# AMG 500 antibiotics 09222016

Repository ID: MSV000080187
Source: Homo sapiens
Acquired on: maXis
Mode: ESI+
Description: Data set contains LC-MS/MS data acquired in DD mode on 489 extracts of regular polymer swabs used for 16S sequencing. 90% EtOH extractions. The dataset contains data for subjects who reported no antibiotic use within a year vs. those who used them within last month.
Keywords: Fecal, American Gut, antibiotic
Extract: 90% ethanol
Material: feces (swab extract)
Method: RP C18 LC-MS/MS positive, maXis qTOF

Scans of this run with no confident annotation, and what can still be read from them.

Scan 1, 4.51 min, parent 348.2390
mass=81.0699;height=30.5 (C6H9+)
mass=95.0848;height=100.0 (C7H11+)
mass=96.0901;height=7.6
mass=109.0699;height=6.3
mass=109.1013;height=15.4 (C8H13+)
mass=112.1205;height=7.5
mass=121.1012;height=5.8 (C9H13+)
mass=123.1168;height=6.0 (C9H15+)
mass=135.0831;height=5.6
mass=151.1479;height=92.7 (C11H19+)
mass=152.1536;height=29.6
mass=155.0061;height=6.8
mass=173.1195;height=7.1
mass=192.1787;height=7.5
mass=194.1251;height=7.0
mass=208.0858;height=6.0
mass=211.1679;height=18.7
mass=271.1930;height=31.6
mass=289.2122;height=10.1
mass=303.2687;height=7.0
mass=331.2649;height=42.4
mass=346.2715;height=5.8
ID: Tentative composition C17H34NO6+. A better scan would help confirm this.

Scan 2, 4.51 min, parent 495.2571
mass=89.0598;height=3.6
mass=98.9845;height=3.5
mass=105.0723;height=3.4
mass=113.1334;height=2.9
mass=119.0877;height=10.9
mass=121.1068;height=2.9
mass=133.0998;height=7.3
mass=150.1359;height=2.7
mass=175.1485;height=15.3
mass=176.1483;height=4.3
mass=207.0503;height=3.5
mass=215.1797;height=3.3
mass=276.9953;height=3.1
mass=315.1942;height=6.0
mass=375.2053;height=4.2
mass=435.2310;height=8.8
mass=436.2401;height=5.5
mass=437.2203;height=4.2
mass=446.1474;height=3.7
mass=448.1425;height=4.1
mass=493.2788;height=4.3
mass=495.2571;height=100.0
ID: Tentative composition C24H40NaO9+.

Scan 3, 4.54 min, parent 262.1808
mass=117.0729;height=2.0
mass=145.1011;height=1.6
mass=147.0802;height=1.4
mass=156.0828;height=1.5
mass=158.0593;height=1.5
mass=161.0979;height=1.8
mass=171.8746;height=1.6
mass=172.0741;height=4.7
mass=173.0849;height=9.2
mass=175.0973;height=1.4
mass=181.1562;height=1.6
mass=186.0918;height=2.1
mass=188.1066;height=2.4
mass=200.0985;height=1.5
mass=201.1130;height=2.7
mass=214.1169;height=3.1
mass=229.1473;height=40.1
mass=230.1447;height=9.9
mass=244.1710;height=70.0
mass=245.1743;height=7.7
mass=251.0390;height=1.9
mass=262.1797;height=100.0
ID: Tentative composition C16H24NO2+. A better scan would help confirm this.

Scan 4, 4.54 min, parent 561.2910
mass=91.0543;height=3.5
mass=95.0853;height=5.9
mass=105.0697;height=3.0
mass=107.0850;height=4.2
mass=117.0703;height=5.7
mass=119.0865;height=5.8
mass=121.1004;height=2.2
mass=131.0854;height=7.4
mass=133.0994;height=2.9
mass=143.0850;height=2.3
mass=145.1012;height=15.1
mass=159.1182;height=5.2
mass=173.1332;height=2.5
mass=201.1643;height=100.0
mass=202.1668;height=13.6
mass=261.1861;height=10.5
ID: Small ions: 145.1012 C11H13+, 131.0854 C10H11+, 117.0703 C9H9+, 95.0853 C7H11+.

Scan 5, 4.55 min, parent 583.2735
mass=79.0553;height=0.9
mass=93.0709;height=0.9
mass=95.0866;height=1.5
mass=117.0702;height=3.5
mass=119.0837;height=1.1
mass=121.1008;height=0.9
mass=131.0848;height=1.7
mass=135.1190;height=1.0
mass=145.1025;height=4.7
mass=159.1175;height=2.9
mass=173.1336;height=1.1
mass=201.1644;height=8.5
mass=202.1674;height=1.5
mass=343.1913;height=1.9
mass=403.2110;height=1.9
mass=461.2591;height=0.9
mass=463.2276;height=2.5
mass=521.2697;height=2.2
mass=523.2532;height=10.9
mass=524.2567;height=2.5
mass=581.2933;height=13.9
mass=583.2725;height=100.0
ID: Small ions: 121.1008 C9H13+, 117.0702 C9H9+.

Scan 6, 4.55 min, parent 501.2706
mass=81.0701;height=3.8
mass=93.0686;height=4.3
mass=95.0852;height=11.0 (C7H11+)
mass=105.0693;height=2.8
mass=107.0860;height=4.8 (C8H11+)
mass=115.0541;height=3.8
mass=117.0700;height=12.1 (C9H9+)
mass=119.0861;height=6.3 (C9H11+)
mass=131.0866;height=11.1
mass=135.1146;height=3.9
mass=145.1021;height=18.3 (C11H13+)
mass=146.1061;height=3.3
mass=157.1016;height=3.1
mass=159.1176;height=7.2 (C12H15+)
mass=173.1303;height=3.6
mass=201.1641;height=100.0 (C15H21+)
mass=202.1664;height=11.5
mass=203.1729;height=2.9
mass=219.1735;height=4.3 (C15H23O+)
mass=241.1952;height=3.2
mass=259.2076;height=4.3
mass=261.1876;height=2.9
ID: Tentative composition C25H41O10+.

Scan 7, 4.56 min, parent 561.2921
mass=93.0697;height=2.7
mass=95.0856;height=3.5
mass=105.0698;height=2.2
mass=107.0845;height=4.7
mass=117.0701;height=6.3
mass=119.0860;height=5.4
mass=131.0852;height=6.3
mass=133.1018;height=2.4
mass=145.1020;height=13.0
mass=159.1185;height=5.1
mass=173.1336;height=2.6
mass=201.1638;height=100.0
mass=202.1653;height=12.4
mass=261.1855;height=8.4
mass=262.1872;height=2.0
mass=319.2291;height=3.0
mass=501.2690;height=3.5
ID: Small ions: 131.0852 C10H11+, 119.0860 C9H11+, 117.0701 C9H9+.

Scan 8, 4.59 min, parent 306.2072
mass=85.0649;height=4.0
mass=91.0518;height=3.5
mass=98.9886;height=4.0
mass=107.0880;height=3.1
mass=131.0845;height=3.1
mass=132.0573;height=3.3
mass=156.0097;height=3.1
mass=160.0781;height=3.3
mass=173.1016;height=3.4
mass=188.1101;height=5.2
mass=197.9987;height=4.0
mass=200.1071;height=4.2
mass=200.9666;height=3.7
mass=201.1119;height=3.2
mass=229.1453;height=27.1 (C15H19NO+•)
mass=230.1523;height=5.9
mass=244.1704;height=100.0 (C16H22NO+)
mass=245.1671;height=5.7
mass=248.1262;height=3.2
mass=287.2711;height=3.4
mass=304.2978;height=15.7
mass=306.2081;height=50.6 (C18H28NO3+ precursor)
ID: C18H28NO3+; most likely C18H27NO3 as [M+H]+. No structure assigned.
Candidates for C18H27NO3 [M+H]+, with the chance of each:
0.25 Droxypropine, CCC(=O)C1(c2ccccc2)CCN(CCOCCO)CC1
0.75 none of these

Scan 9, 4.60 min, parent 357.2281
mass=79.0578;height=11.5
mass=81.0707;height=27.2 (C6H9+)
mass=83.0867;height=10.3
mass=91.0562;height=12.4
mass=93.0692;height=7.6 (C7H9+)
mass=95.0864;height=29.6 (C7H11+)
mass=97.1013;height=9.5 (C7H13+)
mass=107.0860;height=21.2 (C8H11+)
mass=109.1012;height=7.5 (C8H13+)
mass=121.0998;height=49.0
mass=135.1194;height=33.2
mass=149.1300;height=6.7
mass=150.1372;height=6.3
mass=161.1315;height=19.8 (C12H17+)
mass=175.1437;height=6.5
mass=177.1638;height=100.0 (C13H21+)
mass=178.1682;height=9.0
mass=217.1947;height=9.5 (C16H25+)
mass=237.1852;height=20.5 (C15H25O2+)
mass=297.2032;height=13.5
mass=315.1887;height=6.7
mass=332.1956;height=21.7
ID: Tentative composition C19H33O6+. Possibly formed in the source.

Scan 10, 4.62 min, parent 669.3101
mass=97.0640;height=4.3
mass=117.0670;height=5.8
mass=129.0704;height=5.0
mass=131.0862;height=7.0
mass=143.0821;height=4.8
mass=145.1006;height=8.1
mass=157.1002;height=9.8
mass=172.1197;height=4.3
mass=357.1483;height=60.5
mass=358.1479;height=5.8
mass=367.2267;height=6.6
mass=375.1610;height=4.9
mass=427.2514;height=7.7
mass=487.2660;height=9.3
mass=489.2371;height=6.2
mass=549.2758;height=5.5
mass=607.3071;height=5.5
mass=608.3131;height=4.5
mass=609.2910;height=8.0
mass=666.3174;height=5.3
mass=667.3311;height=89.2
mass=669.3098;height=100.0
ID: Tentative composition C31H50NaO14+. A better scan would help confirm this.

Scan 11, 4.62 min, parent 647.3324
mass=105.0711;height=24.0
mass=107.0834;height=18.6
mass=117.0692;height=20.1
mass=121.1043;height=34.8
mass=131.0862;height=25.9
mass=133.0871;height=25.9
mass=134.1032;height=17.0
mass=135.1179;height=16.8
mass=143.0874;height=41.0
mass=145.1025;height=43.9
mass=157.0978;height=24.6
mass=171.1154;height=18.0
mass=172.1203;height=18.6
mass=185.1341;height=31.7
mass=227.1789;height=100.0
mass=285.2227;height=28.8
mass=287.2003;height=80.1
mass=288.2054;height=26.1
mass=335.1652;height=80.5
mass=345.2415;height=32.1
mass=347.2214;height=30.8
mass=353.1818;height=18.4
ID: Unassigned.

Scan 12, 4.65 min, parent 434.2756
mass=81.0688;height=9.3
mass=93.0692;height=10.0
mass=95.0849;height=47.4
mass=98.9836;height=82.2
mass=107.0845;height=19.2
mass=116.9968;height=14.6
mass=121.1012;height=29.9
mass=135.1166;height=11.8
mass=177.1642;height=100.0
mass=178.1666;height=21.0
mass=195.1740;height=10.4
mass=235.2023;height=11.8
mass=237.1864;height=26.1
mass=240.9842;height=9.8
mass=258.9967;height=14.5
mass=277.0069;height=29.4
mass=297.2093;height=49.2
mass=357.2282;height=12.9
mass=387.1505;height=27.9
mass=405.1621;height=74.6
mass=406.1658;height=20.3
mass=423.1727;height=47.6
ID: Composition C21H40NO8+; not identified further. Much of the strong signal is not assigned to this ion.

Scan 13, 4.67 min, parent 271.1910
mass=81.0692;height=27.1 (C6H9+)
mass=83.0849;height=5.1 (C6H11+)
mass=86.1067;height=2.7
mass=90.0559;height=2.6
mass=95.0853;height=100.0 (C7H11+)
mass=96.0896;height=8.0
mass=109.1004;height=35.7 (C8H13+)
mass=110.0707;height=2.9
mass=121.0931;height=2.9
mass=123.1171;height=3.5
mass=128.1161;height=2.9
mass=134.9967;height=3.1
mass=135.1158;height=3.2
mass=151.1481;height=76.2 (C11H19+)
mass=152.1514;height=9.6
mass=158.1920;height=3.1
mass=162.1338;height=3.3
mass=169.1593;height=5.9 (C11H21O+)
mass=209.1917;height=2.4
mass=210.2010;height=2.9
mass=211.1669;height=10.1
mass=254.2806;height=2.6
ID: Tentative composition C15H27O4+. A better scan would help confirm this.

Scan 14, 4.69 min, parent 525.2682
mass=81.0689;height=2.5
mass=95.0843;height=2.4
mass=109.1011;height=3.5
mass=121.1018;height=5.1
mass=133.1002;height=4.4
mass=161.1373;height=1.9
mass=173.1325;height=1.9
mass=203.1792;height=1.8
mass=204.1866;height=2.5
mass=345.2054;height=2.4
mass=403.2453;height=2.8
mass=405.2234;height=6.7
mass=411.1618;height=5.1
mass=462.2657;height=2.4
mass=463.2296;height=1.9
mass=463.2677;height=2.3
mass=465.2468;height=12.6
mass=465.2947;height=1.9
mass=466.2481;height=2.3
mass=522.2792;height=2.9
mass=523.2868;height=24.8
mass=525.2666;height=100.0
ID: Neutral losses: C2H4O2 to 465.2468. Small ions: 173.1325 C13H17+, 109.1011 C8H13+.

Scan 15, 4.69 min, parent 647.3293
mass=93.0689;height=9.3 (C7H9+)
mass=95.0855;height=16.1 (C7H11+)
mass=117.0697;height=9.0 (C9H9+)
mass=128.0618;height=5.8
mass=129.0692;height=18.4 (C10H9+)
mass=131.0858;height=11.3 (C10H11+)
mass=143.0861;height=11.7 (C11H11+)
mass=145.1012;height=18.7 (C11H13+)
mass=157.1005;height=12.9 (C12H13+)
mass=159.1150;height=6.7
mass=171.1166;height=11.9 (C13H15+)
mass=173.1336;height=8.4
mass=185.1327;height=14.2 (C14H17+)
mass=227.1805;height=100.0
mass=228.1800;height=19.8
mass=245.1894;height=5.9 (C17H25O+)
mass=287.2000;height=35.4 (C19H27O2+)
mass=288.2036;height=6.3
mass=335.1661;height=8.8
mass=347.2257;height=6.7
mass=353.1836;height=6.2
mass=587.3168;height=6.1
ID: Tentative composition C31H51O14+. Another ion of the same compound would help confirm this.

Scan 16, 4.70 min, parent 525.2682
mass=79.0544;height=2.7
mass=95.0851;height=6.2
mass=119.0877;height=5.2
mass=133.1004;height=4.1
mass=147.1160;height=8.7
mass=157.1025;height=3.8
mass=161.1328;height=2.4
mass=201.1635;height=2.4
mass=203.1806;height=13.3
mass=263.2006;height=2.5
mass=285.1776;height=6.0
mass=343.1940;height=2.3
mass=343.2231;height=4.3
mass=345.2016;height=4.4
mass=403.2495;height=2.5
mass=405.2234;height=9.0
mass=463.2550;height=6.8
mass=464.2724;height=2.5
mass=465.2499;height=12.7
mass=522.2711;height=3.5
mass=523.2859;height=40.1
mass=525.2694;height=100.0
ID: Small ions: 161.1328 C12H17+, 95.0851 C7H11+, 79.0544 C6H7+.

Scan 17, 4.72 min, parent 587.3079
mass=79.0543;height=5.9 (C6H7+)
mass=91.0538;height=8.3 (C7H7+)
mass=93.0700;height=7.4 (C7H9+)
mass=95.0849;height=20.5 (C7H11+)
mass=107.0845;height=6.6
mass=117.0702;height=10.1 (C9H9+)
mass=119.0872;height=17.2
mass=121.1016;height=5.2 (C9H13+)
mass=129.0706;height=12.8 (C10H9+)
mass=133.1024;height=7.6
mass=143.0851;height=8.9 (C11H11+)
mass=145.1034;height=6.0
mass=157.0979;height=6.8
mass=171.1181;height=7.1
mass=227.1800;height=100.0 (C17H23+)
mass=228.1837;height=25.7
mass=229.1948;height=9.0 (C17H25+)
mass=285.2167;height=6.1
mass=287.2014;height=14.3 (C19H27O2+)
mass=405.2625;height=5.2 (C24H37O5+)
mass=465.2930;height=5.3
mass=584.2726;height=8.2
ID: Tentative composition C29H47O12+.

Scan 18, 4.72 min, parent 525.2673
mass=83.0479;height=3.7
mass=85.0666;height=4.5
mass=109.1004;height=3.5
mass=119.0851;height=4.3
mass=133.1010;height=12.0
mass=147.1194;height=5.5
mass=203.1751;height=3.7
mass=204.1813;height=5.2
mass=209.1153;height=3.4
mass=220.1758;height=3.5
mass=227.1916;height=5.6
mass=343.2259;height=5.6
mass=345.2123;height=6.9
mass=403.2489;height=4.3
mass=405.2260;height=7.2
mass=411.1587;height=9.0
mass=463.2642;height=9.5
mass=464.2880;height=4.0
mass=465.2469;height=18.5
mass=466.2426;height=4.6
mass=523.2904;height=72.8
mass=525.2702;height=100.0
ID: Neutral losses: C2H4O2 to 465.2469. Small ions: 133.1010 C10H13+, 119.0851 C9H11+.

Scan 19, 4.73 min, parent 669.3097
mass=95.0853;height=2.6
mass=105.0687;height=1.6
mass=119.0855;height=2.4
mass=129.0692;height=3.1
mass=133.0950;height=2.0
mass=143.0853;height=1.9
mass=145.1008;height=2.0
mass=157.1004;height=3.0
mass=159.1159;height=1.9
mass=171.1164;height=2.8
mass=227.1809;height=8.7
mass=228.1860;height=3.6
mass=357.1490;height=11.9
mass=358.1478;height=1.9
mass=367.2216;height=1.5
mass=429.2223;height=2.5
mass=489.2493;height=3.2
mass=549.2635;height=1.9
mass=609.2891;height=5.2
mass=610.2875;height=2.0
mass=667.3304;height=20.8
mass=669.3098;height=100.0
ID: Tentative composition C31H50NaO14+. A better scan would help confirm this.

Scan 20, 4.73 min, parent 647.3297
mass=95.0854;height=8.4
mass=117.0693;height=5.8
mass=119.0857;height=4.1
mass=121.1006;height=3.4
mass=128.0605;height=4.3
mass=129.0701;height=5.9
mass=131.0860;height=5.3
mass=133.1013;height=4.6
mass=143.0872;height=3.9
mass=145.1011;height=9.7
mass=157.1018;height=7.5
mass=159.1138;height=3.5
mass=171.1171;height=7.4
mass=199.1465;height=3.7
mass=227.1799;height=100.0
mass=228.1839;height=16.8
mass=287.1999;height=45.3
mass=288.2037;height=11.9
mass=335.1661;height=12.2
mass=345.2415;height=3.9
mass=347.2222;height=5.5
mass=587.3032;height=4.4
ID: Small ions: 171.1171 C13H15+, 145.1011 C11H13+, 131.0860 C10H11+, 129.0701 C10H9+, 117.0693 C9H9+, 95.0854 C7H11+.

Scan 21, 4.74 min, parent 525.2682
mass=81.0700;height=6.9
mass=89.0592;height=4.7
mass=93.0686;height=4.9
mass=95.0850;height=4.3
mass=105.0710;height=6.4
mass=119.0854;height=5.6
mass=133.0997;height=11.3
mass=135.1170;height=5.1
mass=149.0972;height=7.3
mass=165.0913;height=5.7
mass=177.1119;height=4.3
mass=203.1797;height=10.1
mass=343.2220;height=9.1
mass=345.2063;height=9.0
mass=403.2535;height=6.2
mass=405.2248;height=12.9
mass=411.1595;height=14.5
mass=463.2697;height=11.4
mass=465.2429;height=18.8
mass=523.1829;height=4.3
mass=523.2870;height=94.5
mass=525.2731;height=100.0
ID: Small ions: 165.0913 C10H13O2+, 135.1170 C10H15+, 119.0854 C9H11+, 81.0700 C6H9+.

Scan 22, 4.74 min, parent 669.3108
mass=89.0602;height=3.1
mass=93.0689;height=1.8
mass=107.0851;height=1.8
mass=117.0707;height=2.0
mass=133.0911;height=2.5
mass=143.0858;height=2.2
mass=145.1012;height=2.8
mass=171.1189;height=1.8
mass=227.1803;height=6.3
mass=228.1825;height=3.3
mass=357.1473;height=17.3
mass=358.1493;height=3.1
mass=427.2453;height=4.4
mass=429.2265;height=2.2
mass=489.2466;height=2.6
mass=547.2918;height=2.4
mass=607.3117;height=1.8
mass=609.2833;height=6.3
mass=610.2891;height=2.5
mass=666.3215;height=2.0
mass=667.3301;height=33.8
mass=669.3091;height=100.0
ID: Tentative composition C31H50NaO14+. A better scan would help confirm this.
